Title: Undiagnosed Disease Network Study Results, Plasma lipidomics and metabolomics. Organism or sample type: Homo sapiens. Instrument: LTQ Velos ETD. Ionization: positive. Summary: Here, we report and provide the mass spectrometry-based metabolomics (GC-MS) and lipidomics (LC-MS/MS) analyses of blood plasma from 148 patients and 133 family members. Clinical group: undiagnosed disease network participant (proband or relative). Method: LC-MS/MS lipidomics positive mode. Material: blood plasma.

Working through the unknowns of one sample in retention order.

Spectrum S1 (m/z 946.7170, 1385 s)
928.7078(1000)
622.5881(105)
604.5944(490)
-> Probably Hex2Cer 40:1;O2, C52H99NO13, as [M+H]+. A better scan would help confirm this. Confidence 0.75.
Peaks: 928.7078 C52H98NO12+ (H2O lost)

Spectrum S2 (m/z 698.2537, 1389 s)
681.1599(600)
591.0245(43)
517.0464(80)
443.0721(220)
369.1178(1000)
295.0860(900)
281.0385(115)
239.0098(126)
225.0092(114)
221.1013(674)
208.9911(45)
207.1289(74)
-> Reads as siloxane background ion. A better scan would help confirm this. Confidence 0.93.

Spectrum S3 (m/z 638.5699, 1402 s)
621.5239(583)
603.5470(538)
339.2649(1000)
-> Ion formula probably C39H76NO5+. A better scan would help confirm this. Some main peaks are unassigned, so the spectrum may be mixed.

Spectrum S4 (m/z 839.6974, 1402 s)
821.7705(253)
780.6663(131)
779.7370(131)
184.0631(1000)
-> Ion C49H96N2O6P+, likely [M+H]+ of C49H95N2O6P; structure open. Class: Sphingolipids. A better scan would help confirm this. Confidence 0.86.
Peaks: 184.0631 C11H8N2O+•

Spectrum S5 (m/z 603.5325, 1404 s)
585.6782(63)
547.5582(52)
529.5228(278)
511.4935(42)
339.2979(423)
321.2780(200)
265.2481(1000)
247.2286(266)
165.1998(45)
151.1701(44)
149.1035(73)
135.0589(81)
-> Ion formula probably C39H71O4+.

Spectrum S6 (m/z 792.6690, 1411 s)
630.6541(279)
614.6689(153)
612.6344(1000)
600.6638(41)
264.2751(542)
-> Ion formula probably C48H90NO7+.

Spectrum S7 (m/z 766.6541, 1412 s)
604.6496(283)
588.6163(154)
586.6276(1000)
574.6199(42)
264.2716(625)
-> Ion C46H88NO7+, likely [M+H-H2O]+ of C46H89NO8; structure open. A better scan would help confirm this. Confidence 0.92.
Peaks: 586.6276 C41H80N+

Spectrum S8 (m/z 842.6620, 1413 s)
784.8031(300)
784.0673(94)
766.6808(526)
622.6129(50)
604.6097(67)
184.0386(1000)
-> Ion C48H93NO8P+, likely [M+H]+ of C48H92NO8P; structure open. A better scan would help confirm this. Confidence 0.87.
Peaks: 184.0386 C11H6NO2+ | 622.6129 C40H80NO3+
